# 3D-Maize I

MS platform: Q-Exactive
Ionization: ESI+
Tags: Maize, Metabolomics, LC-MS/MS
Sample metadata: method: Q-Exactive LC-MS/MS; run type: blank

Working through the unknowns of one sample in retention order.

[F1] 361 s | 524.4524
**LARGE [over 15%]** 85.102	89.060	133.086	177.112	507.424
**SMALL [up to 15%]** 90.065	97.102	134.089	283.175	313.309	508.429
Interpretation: [M+NH4]+ of C28H58O7; a weak lead is CCCCCCCCCCCCCCCCOCCOCCOCCOCCOCCOCCO or something close to it. Class: Organooxygen compounds. Confidence 0.57.
Candidates for C28H58O7 [M+NH4]+, with the chance of each: CCCCCCCCCCCCCCCCOCCOCCOCCOCCOCCOCCO 0.57 | none of these 0.43
Peak assignments: 85.102: C6H13+ | 97.102: C7H13+ | 283.175: C12H27O7+ | 507.424: C28H59O7+

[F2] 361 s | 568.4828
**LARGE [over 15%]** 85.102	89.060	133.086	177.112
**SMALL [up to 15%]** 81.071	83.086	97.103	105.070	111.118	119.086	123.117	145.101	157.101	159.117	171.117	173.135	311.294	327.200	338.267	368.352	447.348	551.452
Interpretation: C30H66NO8+; most likely C30H62O8 as [M+NH4]+. No structure assigned. This scan alone may not settle the call. Confidence 0.74.
Candidates for C30H62O8 [M+NH4]+, with the chance of each: CCCCCCCCCCCCCCCCOCCOCCOCCOCCOCCOCCOCCO 0.48 | none of these 0.52
Peak assignments: 81.071: C6H9+ | 83.086: C6H11+ | 85.102: C6H13+ | 97.103: C7H13+ | 105.070: C8H9+ | 111.118: C8H15+ | 119.086: C9H11+ | 123.117: C9H15+ | 145.101: C11H13+ | 157.101: C12H13+ | 159.117: C12H15+ | 171.117: C13H15+ | 311.294: C20H39O2+ | 327.200: C14H31O8+ | 551.452: C30H63O8+

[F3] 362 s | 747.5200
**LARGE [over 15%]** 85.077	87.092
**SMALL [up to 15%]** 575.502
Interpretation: Small ions: 87.092 C4H11N2+, 85.077 C4H9N2+.

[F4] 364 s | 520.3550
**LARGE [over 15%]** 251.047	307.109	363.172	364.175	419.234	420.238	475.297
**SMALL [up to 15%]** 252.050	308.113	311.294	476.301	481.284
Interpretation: Tentatively bis(2,4-ditert-butylphenyl) ethyl phosphate, CCOP(=O)(Oc1ccc(C(C)(C)C)cc1C(C)(C)C)Oc1ccc(C(C)(C)C)cc1C(C)(C)C (C30H47O4P, [M+NH4]+). Confidence 0.67.
Candidates for C30H47O4P [M+NH4]+, with the chance of each: bis(2,4-ditert-butylphenyl) ethyl phosphate, CCOP(=O)(Oc1ccc(C(C)(C)C)cc1C(C)(C)C)Oc1ccc(C(C)(C)C)cc1C(C)(C)C 0.67 | none of these 0.33
Peak assignments: 251.047: C12H12O4P+ | 307.109: C16H20O4P+ | 363.172: C20H28O4P+ | 419.234: C24H36O4P+ | 475.297: C28H44O4P+

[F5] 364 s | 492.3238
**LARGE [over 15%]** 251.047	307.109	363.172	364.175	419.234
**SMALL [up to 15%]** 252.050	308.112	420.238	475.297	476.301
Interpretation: Tentatively bis(2,4-ditert-butylphenyl) hydrogen phosphate, CC(C)(C)c1ccc(OP(=O)(O)Oc2ccc(C(C)(C)C)cc2C(C)(C)C)c(C(C)(C)C)c1 (C28H43O4P, [M+NH4]+). Class: Organic phosphoric acids and derivatives. Confidence 0.64.
Candidates for C28H43O4P [M+NH4]+, with the chance of each: bis(2,4-ditert-butylphenyl) hydrogen phosphate, CC(C)(C)c1ccc(OP(=O)(O)Oc2ccc(C(C)(C)C)cc2C(C)(C)C)c(C(C)(C)C)c1 0.64 | bis(2,6-ditert-butylphenyl) hydrogen phosphate, CC(C)(C)c1cccc(C(C)(C)C)c1OP(=O)(O)Oc1c(C(C)(C)C)cccc1C(C)(C)C 0.04 | bis(3,5-ditert-butylphenyl) hydrogen phosphate, CC(C)(C)c1cc(OP(=O)(O)Oc2cc(C(C)(C)C)cc(C(C)(C)C)c2)cc(C(C)(C)C)c1 0.03 | none of these 0.29
Peak assignments: 251.047: C12H12O4P+ | 307.109: C16H20O4P+ | 363.172: C20H28O4P+ | 419.234: C24H36O4P+ | 475.297: C28H44O4P+

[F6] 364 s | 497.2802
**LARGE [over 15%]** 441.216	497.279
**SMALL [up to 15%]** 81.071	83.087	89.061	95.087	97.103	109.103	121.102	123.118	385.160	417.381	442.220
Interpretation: C28H43NaO4P+; most likely C28H43O4P as [M+Na]+. No structure assigned. Another ion of the same compound would help confirm this. Confidence 0.74.
Peak assignments: 81.071: C6H9+ | 83.087: C6H11+ | 95.087: C7H11+ | 97.103: C7H13+ | 109.103: C8H13+ | 121.102: C9H13+ | 123.118: C9H15+ | 441.216: C24H35NaO4P+ | 497.279: C28H43NaO4P+ (precursor)

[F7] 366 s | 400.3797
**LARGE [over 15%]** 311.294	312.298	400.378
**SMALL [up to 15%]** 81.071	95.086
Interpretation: [M]+ of C24H50NO3; a weak lead is 2-hydroxyethyl-dimethyl-(2-octadecanoyloxyethyl)azanium, CCCCCCCCCCCCCCCCCC(=O)OCC[N+](C)(C)CCO or something close to it. Confidence 0.58.
Candidates for C24H50NO3 [M]+, with the chance of each: 2-hydroxyethyl-dimethyl-(2-octadecanoyloxyethyl)azanium, CCCCCCCCCCCCCCCCCC(=O)OCC[N+](C)(C)CCO 0.58 | none of these 0.42
Peak assignments: 81.071: C6H9+ | 95.086: C7H11+ | 311.294: C20H39O2+ | 400.378: C24H50NO3+ (precursor)

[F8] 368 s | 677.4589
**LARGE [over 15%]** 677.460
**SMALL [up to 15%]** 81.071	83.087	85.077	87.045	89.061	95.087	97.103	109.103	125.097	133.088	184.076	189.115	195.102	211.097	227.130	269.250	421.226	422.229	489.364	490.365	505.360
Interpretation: Small ions: 109.103 C8H13+, 97.103 C7H13+, 95.087 C7H11+, 89.061 C4H9O2+, 87.045 C4H7O2+, 85.077 C4H9N2+, 83.087 C6H11+, 81.071 C6H9+. Possible markers: 89.061 (polyethylene glycol unit).

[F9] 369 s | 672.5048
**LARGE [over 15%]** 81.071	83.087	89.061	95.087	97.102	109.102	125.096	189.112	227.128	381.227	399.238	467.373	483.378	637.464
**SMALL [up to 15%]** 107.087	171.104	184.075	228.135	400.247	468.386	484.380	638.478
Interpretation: Tentative composition C37H70NO9+.
Peak assignments: 81.071: C6H9+ | 83.087: C6H11+ | 95.087: C7H11+ | 97.102: C7H13+ | 107.087: C8H11+ | 109.102: C8H13+ | 125.096: C8H13O+ | 184.075: C12H10NO+ | 189.112: C9H17O4+ | 227.128: C12H19O4+ | 399.238: C21H35O7+ | 467.373: C28H51O5+

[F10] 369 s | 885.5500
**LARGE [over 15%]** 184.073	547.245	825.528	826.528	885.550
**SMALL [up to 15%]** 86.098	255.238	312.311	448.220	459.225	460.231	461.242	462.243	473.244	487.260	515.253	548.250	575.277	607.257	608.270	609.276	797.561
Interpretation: Losses from the precursor: C2H4O2 to 825.528. Small ions: 86.098 C5H12N+.

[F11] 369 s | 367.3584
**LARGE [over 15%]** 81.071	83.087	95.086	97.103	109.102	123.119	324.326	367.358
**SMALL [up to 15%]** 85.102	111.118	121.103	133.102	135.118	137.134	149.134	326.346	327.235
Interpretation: C24H47O2+; most likely C24H46O2 as [M+H]+. No structure assigned. This scan alone may not settle the call. Confidence 0.79.
Peak assignments: 81.071: C6H9+ | 83.087: C6H11+ | 85.102: C6H13+ | 95.086: C7H11+ | 97.103: C7H13+ | 109.102: C8H13+ | 111.118: C8H15+ | 121.103: C9H13+ | 123.119: C9H15+ | 133.102: C10H13+ | 135.118: C10H15+ | 137.134: C10H17+ | 149.134: C11H17+ | 367.358: C24H47O2+ (precursor)

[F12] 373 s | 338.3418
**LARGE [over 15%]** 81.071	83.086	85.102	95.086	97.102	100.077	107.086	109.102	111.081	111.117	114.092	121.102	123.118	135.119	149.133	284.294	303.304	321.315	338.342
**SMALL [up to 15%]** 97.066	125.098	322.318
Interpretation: C22H44NO+; most likely C22H43NO as [M+H]+. No structure assigned. Class: Fatty Acyls. Confidence 0.97.
Peak assignments: 81.071: C6H9+ | 83.086: C6H11+ | 85.102: C6H13+ | 95.086: C7H11+ | 97.066: C6H9O+ | 97.102: C7H13+ | 100.077: C5H10NO+ | 107.086: C8H11+ | 109.102: C8H13+ | 111.081: C7H11O+ | 111.117: C8H15+ | 114.092: C6H12NO+ | 121.102: C9H13+ | 123.118: C9H15+ | 125.098: C8H13O+ | 135.119: C10H15+ | 149.133: C11H17+ | 284.294: C18H38NO+ | 303.304: C22H39+ | 321.315: C22H41O+ | 338.342: C22H44NO+ (precursor)

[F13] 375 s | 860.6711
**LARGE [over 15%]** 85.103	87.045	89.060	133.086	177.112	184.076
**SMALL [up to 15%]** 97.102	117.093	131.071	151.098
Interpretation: [M+NH4]+ of C44H90O14; a weak lead is CCCCCCCCCCCCCCCCCCOCCOCCOCCOCCOCCOCCOCCOCCOCCOCCOCCOCCOCCO or something close to it. Class: Organooxygen compounds. Confidence 0.59.
Candidates for C44H90O14 [M+NH4]+, with the chance of each: CCCCCCCCCCCCCCCCCCOCCOCCOCCOCCOCCOCCOCCOCCOCCOCCOCCOCCOCCO 0.59 | none of these 0.41
Peak assignments: 85.103: C6H13+ | 87.045: C4H7O2+ | 89.060: C4H9O2+ | 97.102: C7H13+ | 117.093: C6H13O2+ | 131.071: C6H11O3+ | 133.086: C6H13O3+ | 151.098: C6H15O4+ | 177.112: C8H17O4+ | 184.076: C12H10NO+

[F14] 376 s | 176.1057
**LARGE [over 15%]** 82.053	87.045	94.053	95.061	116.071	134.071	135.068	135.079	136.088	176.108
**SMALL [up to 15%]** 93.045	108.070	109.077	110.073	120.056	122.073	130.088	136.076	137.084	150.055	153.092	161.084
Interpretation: Tentative composition C11H14NO+.

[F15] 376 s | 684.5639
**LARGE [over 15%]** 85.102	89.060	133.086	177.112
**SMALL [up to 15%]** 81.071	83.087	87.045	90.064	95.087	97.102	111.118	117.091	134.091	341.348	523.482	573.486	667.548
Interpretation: [M+NH4]+ of C36H74O10; a weak lead is CCCCCCCCCCCCCCCCCCOCCOCCOCCOCCOCCOCCOCCOCCOCCO or something close to it. Class: Organooxygen compounds. Confidence 0.56.
Candidates for C36H74O10 [M+NH4]+, with the chance of each: CCCCCCCCCCCCCCCCCCOCCOCCOCCOCCOCCOCCOCCOCCOCCO 0.56 | none of these 0.44
Peak assignments: 81.071: C6H9+ | 83.087: C6H11+ | 85.102: C6H13+ | 87.045: C4H7O2+ | 95.087: C7H11+ | 97.102: C7H13+ | 111.118: C8H15+ | 117.091: C6H13O2+

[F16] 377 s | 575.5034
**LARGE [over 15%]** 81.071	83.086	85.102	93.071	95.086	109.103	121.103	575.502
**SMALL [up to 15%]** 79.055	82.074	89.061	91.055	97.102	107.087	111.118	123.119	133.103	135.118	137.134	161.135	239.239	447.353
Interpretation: Tentative composition C37H67O4+. The call may need more than this one scan. Confidence 0.64.
Peak assignments: 79.055: C6H7+ | 81.071: C6H9+ | 83.086: C6H11+ | 85.102: C6H13+ | 91.055: C7H7+ | 93.071: C7H9+ | 95.086: C7H11+ | 97.102: C7H13+ | 107.087: C8H11+ | 109.103: C8H13+ | 111.118: C8H15+ | 121.103: C9H13+ | 123.119: C9H15+ | 133.103: C10H13+ | 135.118: C10H15+ | 137.134: C10H17+ | 239.239: C16H31O+ | 575.502: C37H67O4+ (precursor)

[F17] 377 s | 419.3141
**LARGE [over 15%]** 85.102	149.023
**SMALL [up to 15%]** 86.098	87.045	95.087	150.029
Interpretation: [M+H]+ of C26H42O4; a weak lead is Diisononyl phthalate, CC(C)CCCCCCOC(=O)c1ccccc1C(=O)OCCCCCCC(C)C or something close to it. Class: Benzene and substituted derivatives. Confidence 0.61.
Candidates for C26H42O4 [M+H]+, with the chance of each: Diisononyl phthalate, CC(C)CCCCCCOC(=O)c1ccccc1C(=O)OCCCCCCC(C)C 0.61 | Bis(3,5,5-trimethylhexyl) phthalate, CC(CCOC(=O)c1ccccc1C(=O)OCCC(C)CC(C)(C)C)CC(C)(C)C 0.04 | none of these 0.35
Peak assignments: 85.102: C6H13+ | 87.045: C4H7O2+ | 95.087: C7H11+ | 149.023: C8H5O3+

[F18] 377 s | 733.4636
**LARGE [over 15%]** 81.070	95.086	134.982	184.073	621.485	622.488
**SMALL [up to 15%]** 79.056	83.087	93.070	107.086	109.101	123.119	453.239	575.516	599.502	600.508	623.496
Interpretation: Small ions: 109.101 C8H13+, 95.086 C7H11+, 93.070 C7H9+, 81.070 C6H9+.

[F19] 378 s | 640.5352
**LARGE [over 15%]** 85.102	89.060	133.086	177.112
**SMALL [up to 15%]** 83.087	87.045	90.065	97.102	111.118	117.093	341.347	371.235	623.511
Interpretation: [M+NH4]+ of C34H70O9; a weak lead is CCCCCCCCCCCCCCCCCCOCCOCCOCCOCCOCCOCCOCCOCCO or something close to it. Class: Organooxygen compounds. Confidence 0.63.
Candidates for C34H70O9 [M+NH4]+, with the chance of each: CCCCCCCCCCCCCCCCCCOCCOCCOCCOCCOCCOCCOCCOCCO 0.63 | none of these 0.37
Peak assignments: 83.087: C6H11+ | 85.102: C6H13+ | 87.045: C4H7O2+ | 97.102: C7H13+ | 111.118: C8H15+ | 117.093: C6H13O2+ | 623.511: C34H71O9+

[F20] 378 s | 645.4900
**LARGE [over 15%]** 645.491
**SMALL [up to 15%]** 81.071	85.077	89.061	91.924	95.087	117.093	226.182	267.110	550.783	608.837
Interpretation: Ion formula C34H70NaO9+; adduct and structure open. Another ion of the same compound would help confirm this.

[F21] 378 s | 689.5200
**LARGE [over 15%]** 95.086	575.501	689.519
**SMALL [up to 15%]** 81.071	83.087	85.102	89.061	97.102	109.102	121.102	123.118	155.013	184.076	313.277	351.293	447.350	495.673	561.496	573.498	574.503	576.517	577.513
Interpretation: Small ions: 123.118 C9H15+, 121.102 C9H13+, 109.102 C8H13+, 97.102 C7H13+, 95.086 C7H11+, 89.061 C4H9O2+, 85.102 C6H13+, 83.087 C6H11+, 81.071 C6H9+.

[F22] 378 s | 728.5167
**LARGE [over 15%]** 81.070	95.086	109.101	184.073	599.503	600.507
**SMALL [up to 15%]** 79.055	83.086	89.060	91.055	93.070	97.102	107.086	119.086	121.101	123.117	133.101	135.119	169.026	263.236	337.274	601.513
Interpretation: Tentative composition C40H75NO8P+. Confidence 0.79.
Candidates for C40H71O8P [M+NH4]+, with the chance of each: CCCCCC=CCC=CCCCCCCCC(=O)OCC(COP(=O)(O)OC)OC(=O)CCCCCCCC=CCC=CCCCCC 0.13 | none of these 0.87
Peak assignments: 79.055: C6H7+ | 81.070: C6H9+ | 83.086: C6H11+ | 91.055: C7H7+ | 93.070: C7H9+ | 95.086: C7H11+ | 97.102: C7H13+ | 107.086: C8H11+ | 109.101: C8H13+ | 119.086: C9H11+ | 121.101: C9H13+ | 123.117: C9H15+ | 133.101: C10H13+ | 135.119: C10H15+ | 169.026: C4H10O5P+ | 184.073: C5H15NO4P+ | 263.236: C18H31O+ | 337.274: C21H37O3+ | 599.503: C39H67O4+
